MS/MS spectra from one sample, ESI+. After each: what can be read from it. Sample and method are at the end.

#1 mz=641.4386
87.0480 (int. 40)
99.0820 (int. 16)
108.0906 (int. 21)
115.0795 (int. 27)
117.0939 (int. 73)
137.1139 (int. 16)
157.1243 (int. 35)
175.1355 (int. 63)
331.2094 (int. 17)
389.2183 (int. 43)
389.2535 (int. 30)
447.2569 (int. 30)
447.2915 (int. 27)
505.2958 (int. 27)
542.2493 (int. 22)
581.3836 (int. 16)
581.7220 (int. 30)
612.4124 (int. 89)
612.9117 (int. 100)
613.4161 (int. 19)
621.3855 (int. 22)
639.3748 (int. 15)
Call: Formula: undetermined. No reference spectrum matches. It comes off at 496 s.

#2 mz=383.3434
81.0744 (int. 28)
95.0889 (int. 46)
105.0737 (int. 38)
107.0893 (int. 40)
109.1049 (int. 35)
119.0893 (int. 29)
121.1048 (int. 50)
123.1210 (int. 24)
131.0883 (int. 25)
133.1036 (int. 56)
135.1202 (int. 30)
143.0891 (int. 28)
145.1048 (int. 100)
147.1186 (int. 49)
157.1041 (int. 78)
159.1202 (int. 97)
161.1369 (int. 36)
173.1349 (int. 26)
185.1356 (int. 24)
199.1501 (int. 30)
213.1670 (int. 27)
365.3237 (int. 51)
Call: Best ion formula, uncertain: C26H43N2+. The call may need more than this one scan. Some main peaks are unassigned, so the spectrum may be mixed. It comes off at 405 s.

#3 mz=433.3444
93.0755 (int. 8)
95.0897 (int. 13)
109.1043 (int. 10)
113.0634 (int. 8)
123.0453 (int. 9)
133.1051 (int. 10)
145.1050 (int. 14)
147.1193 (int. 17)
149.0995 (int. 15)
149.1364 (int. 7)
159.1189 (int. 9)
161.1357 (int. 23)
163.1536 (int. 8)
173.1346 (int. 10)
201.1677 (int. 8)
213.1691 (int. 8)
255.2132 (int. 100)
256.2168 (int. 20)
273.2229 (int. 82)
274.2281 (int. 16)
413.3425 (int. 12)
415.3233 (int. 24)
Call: Ranked ion formulas (unconfirmed): C26H45N2O3+ (score 0.16, explains 45%). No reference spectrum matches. It comes off at 431 s.

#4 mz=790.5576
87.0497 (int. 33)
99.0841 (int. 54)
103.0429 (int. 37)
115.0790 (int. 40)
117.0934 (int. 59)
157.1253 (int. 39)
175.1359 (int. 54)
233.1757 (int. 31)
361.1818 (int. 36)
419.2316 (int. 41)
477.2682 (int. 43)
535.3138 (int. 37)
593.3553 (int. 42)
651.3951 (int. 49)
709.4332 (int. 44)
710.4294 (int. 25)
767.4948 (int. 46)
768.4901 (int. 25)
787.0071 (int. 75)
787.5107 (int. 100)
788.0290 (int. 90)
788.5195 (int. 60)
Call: Best ion formula, uncertain: C38H80NO15+. The call may need more than this one scan. Some main peaks are unassigned, so the spectrum may be mixed. It comes off at 536 s.

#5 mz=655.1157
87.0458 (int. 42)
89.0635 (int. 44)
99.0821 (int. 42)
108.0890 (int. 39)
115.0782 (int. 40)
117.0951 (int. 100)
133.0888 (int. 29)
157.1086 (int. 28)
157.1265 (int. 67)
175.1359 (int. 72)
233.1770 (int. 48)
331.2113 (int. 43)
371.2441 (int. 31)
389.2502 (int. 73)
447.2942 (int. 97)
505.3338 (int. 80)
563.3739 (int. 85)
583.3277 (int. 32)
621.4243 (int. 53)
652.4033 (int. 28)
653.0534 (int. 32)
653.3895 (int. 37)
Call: Formula: undetermined. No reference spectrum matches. It comes off at 528 s.

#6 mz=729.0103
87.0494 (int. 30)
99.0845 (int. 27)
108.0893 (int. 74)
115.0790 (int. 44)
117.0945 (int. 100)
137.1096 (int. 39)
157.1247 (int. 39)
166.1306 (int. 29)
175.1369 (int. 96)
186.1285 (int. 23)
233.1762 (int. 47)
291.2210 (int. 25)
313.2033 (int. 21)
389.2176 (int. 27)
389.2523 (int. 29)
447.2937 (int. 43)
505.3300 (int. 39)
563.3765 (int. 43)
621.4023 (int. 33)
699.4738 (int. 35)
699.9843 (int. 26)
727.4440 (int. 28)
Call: Formula: undetermined. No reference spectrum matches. It comes off at 529 s.

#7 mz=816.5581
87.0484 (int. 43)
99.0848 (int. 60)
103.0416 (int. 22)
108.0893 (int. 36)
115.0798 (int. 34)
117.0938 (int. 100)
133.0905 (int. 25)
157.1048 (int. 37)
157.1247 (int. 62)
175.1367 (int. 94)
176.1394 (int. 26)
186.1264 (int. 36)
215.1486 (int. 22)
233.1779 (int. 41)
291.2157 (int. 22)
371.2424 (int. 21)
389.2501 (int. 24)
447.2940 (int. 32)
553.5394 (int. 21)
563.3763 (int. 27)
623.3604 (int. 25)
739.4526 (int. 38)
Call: Best ion formula, uncertain: C47H79NO8P+. This scan alone may not settle the call. It comes off at 521 s.

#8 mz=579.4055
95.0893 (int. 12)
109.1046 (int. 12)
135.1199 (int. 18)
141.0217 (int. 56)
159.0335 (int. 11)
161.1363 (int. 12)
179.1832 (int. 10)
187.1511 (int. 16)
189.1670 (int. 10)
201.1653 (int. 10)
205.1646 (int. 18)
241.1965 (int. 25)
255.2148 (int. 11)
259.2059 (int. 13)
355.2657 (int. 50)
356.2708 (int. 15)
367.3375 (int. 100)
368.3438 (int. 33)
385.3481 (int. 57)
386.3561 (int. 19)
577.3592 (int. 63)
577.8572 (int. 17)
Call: Formula: undetermined. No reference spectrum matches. It comes off at 415 s.

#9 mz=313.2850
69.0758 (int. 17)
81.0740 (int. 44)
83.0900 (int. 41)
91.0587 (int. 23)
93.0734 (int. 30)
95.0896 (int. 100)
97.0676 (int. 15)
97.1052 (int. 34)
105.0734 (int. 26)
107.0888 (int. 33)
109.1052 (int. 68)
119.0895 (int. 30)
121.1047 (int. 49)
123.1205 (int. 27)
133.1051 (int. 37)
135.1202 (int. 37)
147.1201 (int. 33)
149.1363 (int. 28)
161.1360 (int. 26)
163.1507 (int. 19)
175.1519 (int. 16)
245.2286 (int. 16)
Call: Best ion formula, uncertain: C18H37N2O2+. This scan alone may not settle the call. Some main peaks are unassigned, so the spectrum may be mixed. It comes off at 463 s.

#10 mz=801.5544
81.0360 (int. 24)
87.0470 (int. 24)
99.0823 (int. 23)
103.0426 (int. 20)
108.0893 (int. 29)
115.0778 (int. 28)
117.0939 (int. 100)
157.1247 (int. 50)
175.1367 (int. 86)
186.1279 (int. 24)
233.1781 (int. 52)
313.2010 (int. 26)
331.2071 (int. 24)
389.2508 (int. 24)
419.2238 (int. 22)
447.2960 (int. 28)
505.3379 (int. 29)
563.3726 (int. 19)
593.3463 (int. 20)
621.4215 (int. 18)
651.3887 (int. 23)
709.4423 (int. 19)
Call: Formula: undetermined. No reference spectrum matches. It comes off at 535 s.

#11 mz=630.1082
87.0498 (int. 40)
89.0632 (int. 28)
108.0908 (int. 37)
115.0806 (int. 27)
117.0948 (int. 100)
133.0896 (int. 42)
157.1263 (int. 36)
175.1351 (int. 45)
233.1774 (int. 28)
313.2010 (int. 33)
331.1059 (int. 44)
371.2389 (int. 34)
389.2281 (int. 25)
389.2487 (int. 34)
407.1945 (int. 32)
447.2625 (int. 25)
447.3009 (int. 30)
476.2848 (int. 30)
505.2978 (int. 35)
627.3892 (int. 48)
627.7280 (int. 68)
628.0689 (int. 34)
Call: Likely siloxane background ion. This scan alone may not settle the call. It comes off at 538 s.

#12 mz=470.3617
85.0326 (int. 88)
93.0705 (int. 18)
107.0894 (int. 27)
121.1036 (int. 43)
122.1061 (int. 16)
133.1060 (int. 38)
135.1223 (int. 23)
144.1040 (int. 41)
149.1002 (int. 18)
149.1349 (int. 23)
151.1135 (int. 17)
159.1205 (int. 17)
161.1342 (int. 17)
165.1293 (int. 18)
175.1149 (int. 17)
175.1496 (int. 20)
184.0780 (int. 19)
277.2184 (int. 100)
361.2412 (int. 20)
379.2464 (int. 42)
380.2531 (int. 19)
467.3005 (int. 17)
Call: Formula: undetermined. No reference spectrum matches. It comes off at 371 s.

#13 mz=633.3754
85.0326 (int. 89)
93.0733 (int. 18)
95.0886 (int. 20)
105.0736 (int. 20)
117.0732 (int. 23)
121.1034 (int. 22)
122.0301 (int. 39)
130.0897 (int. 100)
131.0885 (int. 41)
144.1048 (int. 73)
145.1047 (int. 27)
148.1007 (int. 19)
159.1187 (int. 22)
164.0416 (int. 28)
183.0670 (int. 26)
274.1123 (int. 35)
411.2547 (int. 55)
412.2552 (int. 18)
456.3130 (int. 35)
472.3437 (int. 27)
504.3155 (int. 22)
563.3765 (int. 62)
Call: Formula: undetermined. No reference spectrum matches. It comes off at 361 s.

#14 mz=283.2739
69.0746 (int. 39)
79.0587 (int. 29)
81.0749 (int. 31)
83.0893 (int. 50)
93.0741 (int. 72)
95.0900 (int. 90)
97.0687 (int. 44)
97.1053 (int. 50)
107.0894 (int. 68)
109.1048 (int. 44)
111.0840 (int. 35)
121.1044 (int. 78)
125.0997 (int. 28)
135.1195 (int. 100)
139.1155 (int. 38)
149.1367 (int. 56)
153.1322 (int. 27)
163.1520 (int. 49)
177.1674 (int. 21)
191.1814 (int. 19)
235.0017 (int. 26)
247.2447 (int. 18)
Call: Formula: undetermined. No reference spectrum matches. It comes off at 436 s.

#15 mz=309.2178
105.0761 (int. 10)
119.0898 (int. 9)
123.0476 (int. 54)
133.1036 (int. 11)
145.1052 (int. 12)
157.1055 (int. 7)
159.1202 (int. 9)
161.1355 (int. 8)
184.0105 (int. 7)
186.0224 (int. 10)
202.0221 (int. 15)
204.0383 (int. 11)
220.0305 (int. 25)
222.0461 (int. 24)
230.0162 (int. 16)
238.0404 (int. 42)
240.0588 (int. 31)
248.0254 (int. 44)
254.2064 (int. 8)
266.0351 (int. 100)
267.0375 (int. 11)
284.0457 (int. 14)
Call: Probably not a sample metabolite as such: calcium adduct ion, CaC11H33N4O3+. It comes off at 378 s.

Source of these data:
Organism or sample type: Mus musculus
MS platform: impact
Preparation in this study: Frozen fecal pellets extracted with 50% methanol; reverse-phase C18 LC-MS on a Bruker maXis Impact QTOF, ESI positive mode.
Extract: 50% methanol
Treatment: uninfected control
Health: healthy
Time: day 49 post-infection
Latitude and longitude as deposited: 32.84 N, 117.26 W
Method: LC-MS C18 positive ESI, maXis Impact
Infection phase: post
Material: feces
